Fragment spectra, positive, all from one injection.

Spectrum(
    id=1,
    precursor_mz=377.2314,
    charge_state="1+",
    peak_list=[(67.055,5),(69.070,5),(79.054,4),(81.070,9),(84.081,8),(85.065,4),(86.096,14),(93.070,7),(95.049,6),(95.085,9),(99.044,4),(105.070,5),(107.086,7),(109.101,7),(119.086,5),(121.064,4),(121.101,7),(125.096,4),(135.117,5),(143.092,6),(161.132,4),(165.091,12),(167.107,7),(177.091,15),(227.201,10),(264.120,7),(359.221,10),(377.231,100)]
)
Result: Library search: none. No formula scored well. Precursor loses H2O to 359.221. Fragments with one fitting formula: 95.085 C7H11+, 86.096 C5H12N+, 81.070 C6H9+. Retention 260 s.

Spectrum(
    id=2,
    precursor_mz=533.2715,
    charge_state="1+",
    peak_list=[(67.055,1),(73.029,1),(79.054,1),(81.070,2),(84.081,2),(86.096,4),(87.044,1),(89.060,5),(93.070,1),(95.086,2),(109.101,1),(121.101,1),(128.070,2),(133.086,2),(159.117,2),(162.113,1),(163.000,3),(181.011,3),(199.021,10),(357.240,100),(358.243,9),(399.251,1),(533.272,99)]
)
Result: C27H42NaO9+; most likely C27H42O9 as [M+Na]+. No structure assigned. Likely class: Steroids and steroid derivatives. Retention 260 s.
Structure candidates for C27H42O9 [M+Na]+, most likely first: 17alpha-hydroxypregnanolone glucuronide, CC(=O)C1(O)CCC2C3CCC4CC(OC5OC(C(=O)O)C(O)C(O)C5O)CCC4(C)C3CCC21C, p=0.08 | CC12CCC(O)CC1CCC1C2CCC2(C)C(C(=O)COC3OC(C(=O)O)C(O)C(O)C3O)CCC12, p=0.06 | something else, p=0.86

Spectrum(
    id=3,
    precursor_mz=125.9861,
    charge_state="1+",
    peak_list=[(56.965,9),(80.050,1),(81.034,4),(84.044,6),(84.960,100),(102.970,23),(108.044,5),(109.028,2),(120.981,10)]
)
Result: Reads as calcium adduct ion (CaC3H4NO2+). Retention 261 s.

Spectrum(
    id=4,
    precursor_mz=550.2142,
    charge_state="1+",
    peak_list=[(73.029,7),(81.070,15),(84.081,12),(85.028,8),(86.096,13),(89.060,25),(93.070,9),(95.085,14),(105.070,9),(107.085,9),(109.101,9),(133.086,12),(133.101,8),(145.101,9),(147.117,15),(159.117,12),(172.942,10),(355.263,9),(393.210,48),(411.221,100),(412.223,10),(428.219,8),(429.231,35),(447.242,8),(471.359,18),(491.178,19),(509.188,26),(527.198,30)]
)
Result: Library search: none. No formula scored well. Fragments with one fitting formula: 147.117 C11H15+, 89.060 C4H9O2+, 81.070 C6H9+. Retention 263 s.

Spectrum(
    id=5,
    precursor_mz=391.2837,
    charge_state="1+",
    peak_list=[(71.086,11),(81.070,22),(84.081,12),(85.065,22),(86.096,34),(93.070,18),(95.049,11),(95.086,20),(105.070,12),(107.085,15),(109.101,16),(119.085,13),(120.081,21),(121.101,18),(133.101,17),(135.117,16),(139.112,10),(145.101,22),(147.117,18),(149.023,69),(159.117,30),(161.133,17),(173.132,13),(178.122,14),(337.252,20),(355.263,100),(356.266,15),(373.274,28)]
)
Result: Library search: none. No formula scored well. Precursor loses H2O to 373.274, 2 H2O to 355.263, 3 H2O to 337.252. Fragments with one fitting formula: 159.117 C12H15+, 86.096 C5H12N+, 81.070 C6H9+. Retention 263 s.

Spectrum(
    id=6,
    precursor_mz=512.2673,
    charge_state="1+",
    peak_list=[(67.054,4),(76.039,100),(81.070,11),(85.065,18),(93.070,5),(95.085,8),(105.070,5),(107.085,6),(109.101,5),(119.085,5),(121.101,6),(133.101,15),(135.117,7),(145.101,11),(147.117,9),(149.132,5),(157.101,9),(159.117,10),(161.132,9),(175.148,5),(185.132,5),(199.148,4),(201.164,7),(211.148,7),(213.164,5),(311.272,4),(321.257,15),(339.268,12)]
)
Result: C26H42NO7S+; most likely C26H41NO7S as [M+H]+. No structure assigned. Likely class: Steroids and steroid derivatives. Retention 264 s.
Structure candidates, most likely first: CC(CCC(=O)NCC(=O)O)C1CCC2C3CC=C4CC(OS(=O)(=O)O)CCC4(C)C3CCC12C as [M+H]+, p=0.27 | CC(CCC(=O)NCC(=O)O)C1CCC2C3C(O)CC4CC(OS(=O)(=O)O)CCC4(C)C3CCC12C as [M+H-H2O]+, p=0.05 | something else, p=0.68

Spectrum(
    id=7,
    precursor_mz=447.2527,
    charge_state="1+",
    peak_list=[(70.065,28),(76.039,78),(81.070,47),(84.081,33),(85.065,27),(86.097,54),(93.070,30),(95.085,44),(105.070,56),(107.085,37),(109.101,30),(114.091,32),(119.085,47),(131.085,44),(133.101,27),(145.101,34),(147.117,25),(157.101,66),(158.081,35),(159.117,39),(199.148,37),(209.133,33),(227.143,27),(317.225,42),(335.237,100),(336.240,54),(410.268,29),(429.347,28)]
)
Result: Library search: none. Formula candidates: C21H39N2O6S+ 0.17. Fragments with one fitting formula: 157.101 C12H13+, 105.070 C8H9+, 76.039 C2H6NO2+. Retention 265 s.

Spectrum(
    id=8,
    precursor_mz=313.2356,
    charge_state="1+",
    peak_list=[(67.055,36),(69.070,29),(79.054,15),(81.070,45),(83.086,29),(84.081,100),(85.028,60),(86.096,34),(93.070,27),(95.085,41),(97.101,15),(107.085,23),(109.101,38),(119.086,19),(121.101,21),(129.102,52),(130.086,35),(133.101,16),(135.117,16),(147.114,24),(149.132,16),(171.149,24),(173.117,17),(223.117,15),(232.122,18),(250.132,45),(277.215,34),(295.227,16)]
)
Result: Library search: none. No formula scored well. Precursor loses 2 H2O to 277.215. Fragments with one fitting formula: 85.028 C4H5O2+, 84.081 C5H10N+, 81.070 C6H9+. Retention 265 s.

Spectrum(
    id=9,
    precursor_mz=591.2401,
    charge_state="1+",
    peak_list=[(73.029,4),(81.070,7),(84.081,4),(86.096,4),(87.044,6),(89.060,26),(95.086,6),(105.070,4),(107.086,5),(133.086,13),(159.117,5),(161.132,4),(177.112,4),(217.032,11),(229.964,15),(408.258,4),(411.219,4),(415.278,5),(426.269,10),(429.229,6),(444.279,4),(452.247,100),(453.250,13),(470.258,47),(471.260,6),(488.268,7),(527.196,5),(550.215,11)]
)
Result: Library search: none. No formula scored well. Fragments with one fitting formula: 89.060 C4H9O2+, 87.044 C4H7O2+, 81.070 C6H9+. Retention 265 s.

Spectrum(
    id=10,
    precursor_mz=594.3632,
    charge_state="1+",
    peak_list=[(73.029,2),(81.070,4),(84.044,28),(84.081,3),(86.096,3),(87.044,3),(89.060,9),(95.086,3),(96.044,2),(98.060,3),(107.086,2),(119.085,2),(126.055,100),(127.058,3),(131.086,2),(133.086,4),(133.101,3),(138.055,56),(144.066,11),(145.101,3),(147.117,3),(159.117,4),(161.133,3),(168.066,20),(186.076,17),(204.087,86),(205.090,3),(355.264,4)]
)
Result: Tentatively CC(=O)NC1C(OC2C=C3CC(O)CCC3(C)C3CCC4(C)C(C(C)CCC(=O)O)CCC4C23)OC(CO)C(O)C1O or a related isomer (C32H51NO9, [M+H]+). Likely class: Steroids and steroid derivatives. Retention 265 s.
Structure candidates, most likely first: CC(=O)NC1C(OC2C=C3CC(O)CCC3(C)C3CCC4(C)C(C(C)CCC(=O)O)CCC4C23)OC(CO)C(O)C1O as [M+H]+, p=0.34 | CC(=O)NC1C(OC2CCC3(C)C(C2)C(O)C(O)C2C4CCC(C(C)CCC(=O)O)C4(C)CCC23)OC(CO)C(O)C1O as [M+H-H2O]+, p=0.08 | something else, p=0.58

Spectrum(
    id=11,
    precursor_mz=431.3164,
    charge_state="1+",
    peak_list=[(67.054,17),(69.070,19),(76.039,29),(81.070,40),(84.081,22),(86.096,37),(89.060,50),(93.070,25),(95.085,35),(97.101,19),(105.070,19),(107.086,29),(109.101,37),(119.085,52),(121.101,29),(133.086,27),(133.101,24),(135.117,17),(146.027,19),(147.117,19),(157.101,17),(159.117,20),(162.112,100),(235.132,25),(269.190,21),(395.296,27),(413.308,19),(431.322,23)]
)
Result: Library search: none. No formula scored well. Precursor loses 2 H2O to 395.296. Fragments with one fitting formula: 162.112 C7H16NO3+, 119.085 C9H11+, 89.060 C4H9O2+. Retention 265 s.

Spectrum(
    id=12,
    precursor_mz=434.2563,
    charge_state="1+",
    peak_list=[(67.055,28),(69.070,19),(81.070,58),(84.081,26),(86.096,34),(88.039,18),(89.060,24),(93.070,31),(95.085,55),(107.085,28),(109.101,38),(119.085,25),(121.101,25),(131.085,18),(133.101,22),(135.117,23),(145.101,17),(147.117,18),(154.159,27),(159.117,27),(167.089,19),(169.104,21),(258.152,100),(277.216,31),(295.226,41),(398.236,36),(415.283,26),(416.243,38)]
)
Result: C21H40NO6S+; most likely C21H39NO6S as [M+H]+. No structure assigned. This scan alone may not settle the call. Retention 266 s.

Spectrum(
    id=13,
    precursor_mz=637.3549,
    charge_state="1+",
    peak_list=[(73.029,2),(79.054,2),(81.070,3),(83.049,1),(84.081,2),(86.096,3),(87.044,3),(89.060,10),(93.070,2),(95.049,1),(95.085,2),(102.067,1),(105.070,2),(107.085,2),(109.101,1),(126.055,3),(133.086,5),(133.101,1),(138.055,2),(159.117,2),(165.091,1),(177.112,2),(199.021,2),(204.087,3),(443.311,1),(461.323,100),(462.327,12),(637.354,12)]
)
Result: C32H54NaO11+; most likely C32H54O11 as [M+Na]+. No structure assigned. Likely class: Steroids and steroid derivatives. This ion alone may not settle the call. Retention 267 s.

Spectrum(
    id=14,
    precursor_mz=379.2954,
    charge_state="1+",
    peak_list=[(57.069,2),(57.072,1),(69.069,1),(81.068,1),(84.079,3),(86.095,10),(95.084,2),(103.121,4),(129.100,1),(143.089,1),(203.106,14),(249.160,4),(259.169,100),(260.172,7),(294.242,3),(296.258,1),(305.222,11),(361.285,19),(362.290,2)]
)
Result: Ion formula probably C22H39N2O3+. This ion alone may not settle the call. Much of the strong signal is not assigned to this ion. Retention 267 s.

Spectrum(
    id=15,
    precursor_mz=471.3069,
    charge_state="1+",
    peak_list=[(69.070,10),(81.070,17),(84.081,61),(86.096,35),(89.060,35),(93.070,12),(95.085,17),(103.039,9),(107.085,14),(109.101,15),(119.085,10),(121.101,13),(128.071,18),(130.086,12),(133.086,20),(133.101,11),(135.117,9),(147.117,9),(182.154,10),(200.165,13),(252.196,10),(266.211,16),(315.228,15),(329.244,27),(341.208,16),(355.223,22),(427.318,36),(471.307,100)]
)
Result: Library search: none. Formula candidates: C24H43N2O7+ 0.24. Precursor loses CO2 to 427.318. Fragments with one fitting formula: 89.060 C4H9O2+, 86.096 C5H12N+, 84.081 C5H10N+. Retention 268 s.

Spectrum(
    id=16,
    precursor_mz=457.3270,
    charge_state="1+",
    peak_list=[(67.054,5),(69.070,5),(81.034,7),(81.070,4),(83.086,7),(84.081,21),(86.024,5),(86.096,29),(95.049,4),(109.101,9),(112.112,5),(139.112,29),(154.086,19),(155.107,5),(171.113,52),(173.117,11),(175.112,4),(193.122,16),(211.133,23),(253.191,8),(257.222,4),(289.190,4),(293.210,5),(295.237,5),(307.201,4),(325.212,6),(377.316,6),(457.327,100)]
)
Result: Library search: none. Formula candidates: C24H45N2O6+ 0.71. Fragments with one fitting formula: 171.113 C8H15N2O2+, 139.112 C9H15O+, 86.096 C5H12N+. Retention 268 s.

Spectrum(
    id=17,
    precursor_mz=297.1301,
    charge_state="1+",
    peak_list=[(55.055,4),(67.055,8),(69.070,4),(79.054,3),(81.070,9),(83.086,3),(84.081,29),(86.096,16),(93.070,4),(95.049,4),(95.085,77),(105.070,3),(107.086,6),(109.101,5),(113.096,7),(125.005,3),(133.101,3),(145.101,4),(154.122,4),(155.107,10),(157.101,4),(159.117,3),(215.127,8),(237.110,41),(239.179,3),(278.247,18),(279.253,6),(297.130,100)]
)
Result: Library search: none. No formula scored well. Precursor loses C2H4O2 to 237.110. Fragments with one fitting formula: 95.085 C7H11+, 86.096 C5H12N+, 84.081 C5H10N+. Retention 268 s.

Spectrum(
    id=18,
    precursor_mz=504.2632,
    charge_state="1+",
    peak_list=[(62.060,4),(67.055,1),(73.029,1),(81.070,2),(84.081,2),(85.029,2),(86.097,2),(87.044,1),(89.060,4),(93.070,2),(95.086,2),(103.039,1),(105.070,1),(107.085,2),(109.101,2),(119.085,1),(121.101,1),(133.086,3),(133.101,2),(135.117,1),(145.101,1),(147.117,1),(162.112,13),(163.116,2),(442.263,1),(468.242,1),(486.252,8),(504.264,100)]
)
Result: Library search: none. Formula candidates: C24H42NO8S+ 0.65. The first would be C24H41NO8S as [M+H]+. Precursor loses H2O to 486.252, 2 H2O to 468.242. Fragments with one fitting formula: 162.112 C7H16NO3+, 89.060 C4H9O2+, 62.060 C2H8NO+. Retention 269 s.

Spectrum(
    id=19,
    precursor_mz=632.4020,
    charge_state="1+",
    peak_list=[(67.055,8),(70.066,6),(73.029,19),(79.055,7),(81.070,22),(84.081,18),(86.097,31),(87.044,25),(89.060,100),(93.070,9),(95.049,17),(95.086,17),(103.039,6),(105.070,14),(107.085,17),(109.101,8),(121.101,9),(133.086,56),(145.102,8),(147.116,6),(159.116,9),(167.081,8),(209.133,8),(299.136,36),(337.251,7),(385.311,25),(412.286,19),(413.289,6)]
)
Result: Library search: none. No formula scored well. Fragments with one fitting formula: 89.060 C4H9O2+, 87.044 C4H7O2+, 86.097 C5H12N+. Retention 269 s.

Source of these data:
Species: Homo sapiens
Acquired on: Q Exactive
Study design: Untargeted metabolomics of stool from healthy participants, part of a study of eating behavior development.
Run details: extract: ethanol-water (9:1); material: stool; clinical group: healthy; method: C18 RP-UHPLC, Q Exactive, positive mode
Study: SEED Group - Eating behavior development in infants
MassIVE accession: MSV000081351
